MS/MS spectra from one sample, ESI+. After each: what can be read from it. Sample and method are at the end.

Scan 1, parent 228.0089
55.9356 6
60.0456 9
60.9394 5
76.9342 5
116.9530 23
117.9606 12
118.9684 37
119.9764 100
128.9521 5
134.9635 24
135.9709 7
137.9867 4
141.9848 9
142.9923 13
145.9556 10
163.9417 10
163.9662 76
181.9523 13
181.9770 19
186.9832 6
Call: Reads as inorganic or metal-containing ion. Confidence 0.80. Retention 316 s.

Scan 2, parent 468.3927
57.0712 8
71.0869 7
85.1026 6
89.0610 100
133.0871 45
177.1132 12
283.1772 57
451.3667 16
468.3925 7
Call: Likely formula C24H50O7 ([M+NH4]+, ion C24H54NO7+). Class: Organooxygen compounds. Confidence 0.75. Retention 319 s.
Possible structures for C24H50O7 [M+NH4]+ (probability): Hexaethylene glycol monododecyl ether, CCCCCCCCCCCCOCCOCCOCCOCCOCCOCCO, p=0.14 | CCCCCCCCCCC(C)OCCOCCOCCOCCOCCOCCO (in silico), p=0.10 | CC(C)CC(C)CC(CC(C)C)OCCOCCOCCOCCOCCOCCO, p=0.05 | something else, p=0.71
Annotated peaks: 283.1772 = C12H27O7+ | 451.3667 = C24H51O7+ loss of NH3 | 468.3925 = C24H54NO7+ (precursor)

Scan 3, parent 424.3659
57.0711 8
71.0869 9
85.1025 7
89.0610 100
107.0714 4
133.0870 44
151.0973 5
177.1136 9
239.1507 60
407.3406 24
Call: [M+NH4]+ of C22H46O6; probably Laureth-5, CCCCCCCCCCCCOCCOCCOCCOCCOCCO or a near isomer. Class: Organooxygen compounds. Confidence 0.76. Retention 319 s.
Possible structures for C22H46O6 [M+NH4]+ (probability): Laureth-5, CCCCCCCCCCCCOCCOCCOCCOCCOCCO, p=0.48 | CCCCCCCCCCC(C)OCCOCCOCCOCCOCCO, p=0.17 | CCCCCCCCCC(CC)OCCOCCOCCOCCOCCO, p=0.09 | CCCCCCCC(CCCC)OCCOCCOCCOCCOCCO, p=0.04 | something else, p=0.22
Annotated peaks: 107.0714 = C4H11O3+ | 151.0973 = C6H15O4+ | 239.1507 = C10H23O6+ | 407.3406 = C22H47O6+ loss of NH3

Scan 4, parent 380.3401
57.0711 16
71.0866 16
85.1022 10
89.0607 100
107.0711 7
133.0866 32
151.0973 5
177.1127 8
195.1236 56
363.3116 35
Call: [M+NH4]+ of C20H42O5; probably 3,6,9,12-Tetraoxatetracosan-1-ol, CCCCCCCCCCCCOCCOCCOCCOCCO or a near isomer. Confidence 0.89. Retention 319 s.
Possible structures for C20H42O5 [M+NH4]+ (probability): 3,6,9,12-Tetraoxatetracosan-1-ol, CCCCCCCCCCCCOCCOCCOCCOCCO, p=0.41 | 2-[2-[2-[2-(3-methylundecoxy)ethoxy]ethoxy]ethoxy]ethanol, CCCCCCCCC(C)CCOCCOCCOCCOCCO, p=0.06 | something else, p=0.53
Annotated peaks: 57.0711 = C4H9+ | 71.0866 = C5H11+ | 85.1022 = C6H13+ | 107.0711 = C4H11O3+ | 151.0973 = C6H15O4+ | 195.1236 = C8H19O5+ | 363.3116 = C20H43O5+ loss of NH3

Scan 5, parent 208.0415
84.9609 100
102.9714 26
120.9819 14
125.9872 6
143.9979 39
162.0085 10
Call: Reads as inorganic or metal-containing ion. Confidence 0.80. Retention 322 s.

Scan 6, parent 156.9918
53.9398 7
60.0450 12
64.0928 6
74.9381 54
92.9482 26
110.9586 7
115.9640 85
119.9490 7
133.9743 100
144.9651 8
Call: Reads as inorganic or metal-containing ion. Confidence 0.80. Retention 322 s.

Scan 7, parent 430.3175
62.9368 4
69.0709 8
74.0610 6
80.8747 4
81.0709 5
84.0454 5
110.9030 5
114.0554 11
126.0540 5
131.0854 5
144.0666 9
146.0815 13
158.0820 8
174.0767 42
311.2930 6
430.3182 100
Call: Ion formula probably C23H44NO6+. Confidence 0.61. Retention 325 s.
Annotated peaks: 69.0709 = C5H9+ | 74.0610 = C3H8NO+ | 81.0709 = C6H9+ | 84.0454 = C4H6NO+ | 114.0554 = C5H8NO2+ | 131.0854 = C10H11+ | 144.0666 = C6H10NO3+ | 146.0815 = C6H12NO3+ | 158.0820 = C7H12NO3+ | 174.0767 = C7H12NO4+ | 430.3182 = C23H44NO6+ (precursor)

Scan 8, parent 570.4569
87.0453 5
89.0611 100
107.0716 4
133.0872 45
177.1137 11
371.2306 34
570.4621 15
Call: Likely formula C29H60O9 ([M+NH4]+, ion C29H64NO9+). Retention 330 s.

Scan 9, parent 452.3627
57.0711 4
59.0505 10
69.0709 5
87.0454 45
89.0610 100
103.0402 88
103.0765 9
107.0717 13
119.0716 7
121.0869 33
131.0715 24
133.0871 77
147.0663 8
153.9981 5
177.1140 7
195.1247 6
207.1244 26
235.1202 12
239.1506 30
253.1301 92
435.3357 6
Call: By mass alone: 133.0871 C6H13O3+, 131.0715 C6H11O3+, 121.0869 C5H13O3+, 119.0716 C5H11O3+, 103.0765 C5H11O2+, 103.0402 C4H7O3+, 89.0610 C4H9O2+, 69.0709 C5H9+. No formula scored well. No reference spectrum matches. Retention 333 s.

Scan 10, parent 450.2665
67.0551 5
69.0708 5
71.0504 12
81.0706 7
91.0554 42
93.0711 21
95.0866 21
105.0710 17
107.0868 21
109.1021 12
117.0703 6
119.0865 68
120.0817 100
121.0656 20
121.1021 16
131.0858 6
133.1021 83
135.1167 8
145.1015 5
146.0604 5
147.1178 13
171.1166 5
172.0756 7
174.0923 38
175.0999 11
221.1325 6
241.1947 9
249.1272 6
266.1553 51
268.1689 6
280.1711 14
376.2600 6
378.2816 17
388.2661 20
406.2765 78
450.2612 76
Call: Precursor loses CO2 to 406.2765. By mass alone: 147.1178 C11H15+, 145.1015 C11H13+, 135.1167 C10H15+, 133.1021 C10H13+, 131.0858 C10H11+, 121.1021 C9H13+, 121.0656 C8H9O+, 120.0817 C8H10N+, 119.0865 C9H11+, 117.0703 C9H9+, 109.1021 C8H13+, 107.0868 C8H11+, 105.0710 C8H9+, 95.0866 C7H11+, 93.0711 C7H9+, 91.0554 C7H7+, 81.0706 C6H9+, 71.0504 C4H7O+. Ranked ion formulas (unconfirmed): C25H40NO4S+ (100% of fragment height). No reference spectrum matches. Retention 334 s.

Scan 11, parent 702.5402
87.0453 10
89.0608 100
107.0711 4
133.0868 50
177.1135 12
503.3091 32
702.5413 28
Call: Ion formula probably C35H76NO12+. Confidence 0.58. Retention 336 s.
Possible structures for C35H72O12 [M+NH4]+ (probability): CCCCCCCCCCCCCOCCOCCOCCOCCOCCOCCOCCOCCOCCOCCOCCO, p=0.41 | something else, p=0.59
Annotated peaks: 87.0453 = C4H7O2+ | 89.0608 = C4H9O2+ | 107.0711 = C4H11O3+ | 133.0868 = C6H13O3+ | 177.1135 = C8H17O4+ | 503.3091 = C22H47O12+ | 702.5413 = C35H76NO12+ (precursor)

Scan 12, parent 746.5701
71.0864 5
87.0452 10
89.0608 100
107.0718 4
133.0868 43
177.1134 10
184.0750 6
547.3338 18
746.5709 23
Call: By mass alone: 133.0868 C6H13O3+, 89.0608 C4H9O2+, 87.0452 C4H7O2+, 71.0864 C5H11+. No formula scored well. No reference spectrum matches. Retention 337 s.

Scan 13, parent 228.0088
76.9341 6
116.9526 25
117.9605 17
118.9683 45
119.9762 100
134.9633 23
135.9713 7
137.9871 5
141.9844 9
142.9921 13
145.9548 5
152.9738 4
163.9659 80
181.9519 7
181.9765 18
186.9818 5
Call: Reads as inorganic or metal-containing ion. Confidence 0.80. Retention 338 s.

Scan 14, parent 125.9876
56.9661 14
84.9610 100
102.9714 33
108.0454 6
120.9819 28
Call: Reads as inorganic or metal-containing ion. Confidence 0.80. Retention 341 s.

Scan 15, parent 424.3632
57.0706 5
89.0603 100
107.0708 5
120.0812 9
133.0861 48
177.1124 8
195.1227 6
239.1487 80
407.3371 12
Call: [M+NH4]+ of C22H46O6; probably Laureth-5, CCCCCCCCCCCCOCCOCCOCCOCCOCCO or a near isomer. Class: Organooxygen compounds. Confidence 0.76. Retention 343 s.
Possible structures for C22H46O6 [M+NH4]+ (probability): Laureth-5, CCCCCCCCCCCCOCCOCCOCCOCCOCCO, p=0.48 | CCCCCCCCCCC(C)OCCOCCOCCOCCOCCO, p=0.17 | CCCCCCCCCC(CC)OCCOCCOCCOCCOCCO, p=0.09 | CCCCCCCC(CCCC)OCCOCCOCCOCCOCCO, p=0.04 | something else, p=0.22
Annotated peaks: 57.0706 = C4H9+ | 107.0708 = C4H11O3+ | 195.1227 = C8H19O5+ | 239.1487 = C10H23O6+ | 407.3371 = C22H47O6+ loss of NH3

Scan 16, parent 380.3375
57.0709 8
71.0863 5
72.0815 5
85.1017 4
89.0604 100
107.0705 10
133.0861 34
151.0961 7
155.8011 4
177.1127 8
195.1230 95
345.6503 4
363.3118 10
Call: Tentatively 3,6,9,12-Tetraoxatetracosan-1-ol, CCCCCCCCCCCCOCCOCCOCCOCCO or a related isomer (C20H42O5, [M+NH4]+). Confidence 0.68. Retention 344 s.
Possible structures for C20H42O5 [M+NH4]+ (probability): 3,6,9,12-Tetraoxatetracosan-1-ol, CCCCCCCCCCCCOCCOCCOCCOCCO, p=0.68 | 2-[2-[2-(2-dodecan-2-yloxyethoxy)ethoxy]ethoxy]ethanol, CCCCCCCCCCC(C)OCCOCCOCCOCCO, p=0.09 | 2-[2-[2-(2-dodecan-3-yloxyethoxy)ethoxy]ethoxy]ethanol, CCCCCCCCCC(CC)OCCOCCOCCOCCO, p=0.06 | something else, p=0.17
Annotated peaks: 57.0709 = C4H9+ | 71.0863 = C5H11+ | 85.1017 = C6H13+ | 107.0705 = C4H11O3+ | 151.0961 = C6H15O4+ | 195.1230 = C8H19O5+ | 363.3118 = C20H43O5+ loss of NH3

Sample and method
Source: Solanum tuberosum
MS platform: Orbitrap
Material: tuber skin (periderm)
Extract: methanol with 1% acetic acid
Tags: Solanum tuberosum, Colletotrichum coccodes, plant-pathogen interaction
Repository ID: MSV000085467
